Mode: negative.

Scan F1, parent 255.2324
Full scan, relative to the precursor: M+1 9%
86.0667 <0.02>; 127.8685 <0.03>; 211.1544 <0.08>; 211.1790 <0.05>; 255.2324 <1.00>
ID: Tentative composition C16H31O2-. tR 2.3 min.

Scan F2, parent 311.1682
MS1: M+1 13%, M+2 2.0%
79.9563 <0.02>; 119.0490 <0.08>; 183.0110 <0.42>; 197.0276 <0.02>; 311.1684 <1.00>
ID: Composition C17H27O3S-; not identified further. A better scan would help confirm this. tR 2.3 min.

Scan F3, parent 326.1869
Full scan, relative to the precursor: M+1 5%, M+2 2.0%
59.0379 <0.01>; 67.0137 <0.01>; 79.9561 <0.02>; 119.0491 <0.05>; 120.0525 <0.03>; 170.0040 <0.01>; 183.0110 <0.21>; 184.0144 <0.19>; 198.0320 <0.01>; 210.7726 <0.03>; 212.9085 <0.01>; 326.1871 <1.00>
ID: Composition C18H29O3S-; not identified further. What was isolated is the M+1 isotope of that ion. tR 2.4 min.

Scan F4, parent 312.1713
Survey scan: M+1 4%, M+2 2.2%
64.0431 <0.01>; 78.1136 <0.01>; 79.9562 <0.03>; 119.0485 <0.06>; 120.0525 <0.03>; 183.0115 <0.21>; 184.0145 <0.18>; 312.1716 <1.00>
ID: Composition C17H27O3S-; not identified further. What was isolated is the M+1 isotope of that ion. tR 2.4 min.

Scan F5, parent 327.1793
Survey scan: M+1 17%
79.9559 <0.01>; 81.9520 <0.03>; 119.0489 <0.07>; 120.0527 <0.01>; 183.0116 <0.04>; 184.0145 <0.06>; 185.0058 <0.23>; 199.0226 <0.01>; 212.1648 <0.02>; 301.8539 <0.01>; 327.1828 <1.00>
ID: Tentative composition C18H29O3S-. What was isolated is the M+2 isotope of that ion. tR 2.4 min.

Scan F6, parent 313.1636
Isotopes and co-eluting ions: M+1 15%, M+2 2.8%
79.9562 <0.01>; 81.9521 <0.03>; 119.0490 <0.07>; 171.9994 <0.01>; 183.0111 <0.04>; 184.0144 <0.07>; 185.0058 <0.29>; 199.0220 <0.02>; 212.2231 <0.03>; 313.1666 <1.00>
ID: Tentative composition C17H27O3S-. What was isolated is the M+2 isotope of that ion. tR 2.5 min.

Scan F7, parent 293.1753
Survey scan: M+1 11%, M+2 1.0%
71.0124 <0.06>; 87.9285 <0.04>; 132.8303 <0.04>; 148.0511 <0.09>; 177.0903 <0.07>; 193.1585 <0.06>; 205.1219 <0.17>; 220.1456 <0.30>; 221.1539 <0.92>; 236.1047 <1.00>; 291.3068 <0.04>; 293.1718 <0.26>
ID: Tentative composition C17H25O4-. This spectrum alone may not be enough to confirm it. tR 2.8 min.

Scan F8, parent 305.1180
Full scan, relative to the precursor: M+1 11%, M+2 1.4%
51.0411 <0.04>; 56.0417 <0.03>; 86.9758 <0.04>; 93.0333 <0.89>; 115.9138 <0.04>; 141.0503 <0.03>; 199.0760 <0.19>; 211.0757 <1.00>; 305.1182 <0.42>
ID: Tentative formulas, best first: C15H18ClN4O- (78% of fragment height). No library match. tR 3.0 min.

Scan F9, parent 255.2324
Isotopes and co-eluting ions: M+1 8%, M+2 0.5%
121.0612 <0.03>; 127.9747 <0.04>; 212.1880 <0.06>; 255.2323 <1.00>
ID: Tentative composition C16H31O2-. tR 3.7 min.

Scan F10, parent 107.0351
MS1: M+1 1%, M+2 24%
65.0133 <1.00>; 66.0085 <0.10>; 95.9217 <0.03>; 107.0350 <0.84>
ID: Tentative composition C3H7O4-. Much of the strong signal is not assigned to this ion. tR 4.1 min.

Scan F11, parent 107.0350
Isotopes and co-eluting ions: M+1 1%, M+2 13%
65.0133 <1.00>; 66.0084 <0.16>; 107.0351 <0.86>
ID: Tentative composition C3H7O4-. A better scan would help confirm this. Much of the strong signal is not assigned to this ion. tR 5.5 min.

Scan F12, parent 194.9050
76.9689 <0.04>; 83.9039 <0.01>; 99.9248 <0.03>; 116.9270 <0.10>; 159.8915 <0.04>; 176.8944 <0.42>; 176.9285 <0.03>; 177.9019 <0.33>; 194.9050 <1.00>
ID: Reads as inorganic or metal-containing ion. Confidence 0.80. tR 8.0 min.

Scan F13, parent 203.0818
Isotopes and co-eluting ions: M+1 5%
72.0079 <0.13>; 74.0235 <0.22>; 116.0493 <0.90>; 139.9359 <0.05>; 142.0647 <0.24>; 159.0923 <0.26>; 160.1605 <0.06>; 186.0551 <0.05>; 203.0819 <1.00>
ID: Tentative composition C11H11N2O2-. This spectrum alone may not be enough to confirm it. tR 8.1 min.

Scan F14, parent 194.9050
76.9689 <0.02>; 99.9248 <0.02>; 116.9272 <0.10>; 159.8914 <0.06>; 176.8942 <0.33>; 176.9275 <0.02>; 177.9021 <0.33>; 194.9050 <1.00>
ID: Reads as inorganic or metal-containing ion. Confidence 0.80. tR 9.3 min.

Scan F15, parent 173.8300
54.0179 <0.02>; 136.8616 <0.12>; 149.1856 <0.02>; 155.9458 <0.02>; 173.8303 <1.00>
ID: Reads as inorganic or metal-containing ion. Confidence 0.65. tR 10.1 min.

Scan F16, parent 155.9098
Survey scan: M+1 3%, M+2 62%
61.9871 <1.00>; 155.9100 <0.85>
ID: Reads as inorganic or metal-containing ion. Confidence 0.65. tR 10.2 min.

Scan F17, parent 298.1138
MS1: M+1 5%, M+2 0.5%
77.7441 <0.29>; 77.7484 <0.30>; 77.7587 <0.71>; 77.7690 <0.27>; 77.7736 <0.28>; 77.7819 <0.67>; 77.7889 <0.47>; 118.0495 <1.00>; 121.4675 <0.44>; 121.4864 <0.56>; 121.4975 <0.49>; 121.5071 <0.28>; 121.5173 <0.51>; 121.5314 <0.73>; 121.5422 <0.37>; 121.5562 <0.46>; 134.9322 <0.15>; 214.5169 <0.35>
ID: Composition C10H20NO9-; not identified further. A better scan would help confirm this. Much of the strong signal is not assigned to this ion. tR 10.9 min.

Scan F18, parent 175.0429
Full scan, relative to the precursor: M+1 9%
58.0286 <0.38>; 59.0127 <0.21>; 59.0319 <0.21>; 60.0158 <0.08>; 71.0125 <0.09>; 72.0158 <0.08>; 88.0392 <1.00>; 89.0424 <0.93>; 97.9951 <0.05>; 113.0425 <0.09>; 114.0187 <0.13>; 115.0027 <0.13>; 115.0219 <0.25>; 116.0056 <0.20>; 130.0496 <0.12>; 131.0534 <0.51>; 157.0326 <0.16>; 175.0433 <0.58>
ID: Neutral losses: H2O to 157.0326, CO2 to 131.0534, C2H4O2 to 115.0219, C3H2O3 to 89.0424. Formula: undetermined. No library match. tR 11.6 min.

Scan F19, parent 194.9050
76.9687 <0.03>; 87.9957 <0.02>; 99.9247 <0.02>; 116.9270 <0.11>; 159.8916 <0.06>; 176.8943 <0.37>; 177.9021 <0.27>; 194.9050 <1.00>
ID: Reads as inorganic or metal-containing ion. Confidence 0.80. tR 12.3 min.

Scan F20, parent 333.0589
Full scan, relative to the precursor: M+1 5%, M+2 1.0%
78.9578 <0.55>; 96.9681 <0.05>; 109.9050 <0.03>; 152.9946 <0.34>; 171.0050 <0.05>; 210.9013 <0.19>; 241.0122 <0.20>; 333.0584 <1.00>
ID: Composition C9H18O11P-; not identified further. A better scan would help confirm this. tR 12.9 min.

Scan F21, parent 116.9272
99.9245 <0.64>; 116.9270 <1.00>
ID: Reads as inorganic or metal-containing ion. Confidence 0.65. tR 13.4 min.

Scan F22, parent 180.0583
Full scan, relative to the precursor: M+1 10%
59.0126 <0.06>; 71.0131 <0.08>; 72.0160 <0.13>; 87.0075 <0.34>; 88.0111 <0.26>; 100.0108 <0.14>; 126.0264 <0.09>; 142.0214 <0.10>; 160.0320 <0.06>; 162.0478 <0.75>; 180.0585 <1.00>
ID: Neutral losses: H2O to 162.0478, 3 H2O to 126.0264. Formula: undetermined. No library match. tR 13.4 min.

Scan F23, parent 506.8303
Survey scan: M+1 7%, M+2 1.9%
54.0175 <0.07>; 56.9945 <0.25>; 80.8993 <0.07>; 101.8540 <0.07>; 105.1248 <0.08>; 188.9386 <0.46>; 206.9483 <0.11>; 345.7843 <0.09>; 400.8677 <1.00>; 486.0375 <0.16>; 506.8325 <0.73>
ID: Reads as inorganic or metal-containing ion. Confidence 0.80. tR 24.8 min.

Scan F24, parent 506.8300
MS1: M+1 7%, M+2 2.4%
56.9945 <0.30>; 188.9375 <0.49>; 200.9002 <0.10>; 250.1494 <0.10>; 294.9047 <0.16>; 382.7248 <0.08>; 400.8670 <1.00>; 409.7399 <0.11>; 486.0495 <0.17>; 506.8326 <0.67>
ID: Reads as inorganic or metal-containing ion. Confidence 0.80. tR 24.9 min.

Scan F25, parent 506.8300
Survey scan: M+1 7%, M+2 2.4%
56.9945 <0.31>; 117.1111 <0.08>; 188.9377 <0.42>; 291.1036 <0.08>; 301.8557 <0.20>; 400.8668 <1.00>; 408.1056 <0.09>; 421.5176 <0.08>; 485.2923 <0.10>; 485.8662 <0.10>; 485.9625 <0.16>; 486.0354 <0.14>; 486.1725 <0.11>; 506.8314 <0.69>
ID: Reads as inorganic or metal-containing ion. Confidence 0.80. tR 24.9 min.

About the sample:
Organism: Homo sapiens
Instrument: Thermo Q Exactive HF hybrid Orbitrap
Material: cultured PDAC cells
Treatment: vehicle (PBS)
Sample metadata: chromatography: HILIC; WatersTM CSH-C18 (2.1 x100 mm, 1.7 μm)
Title: Targeting Pancreatic Cancer Metabolic Dependencies through Glutamine Antagonism (Lipidomics-human)
Repository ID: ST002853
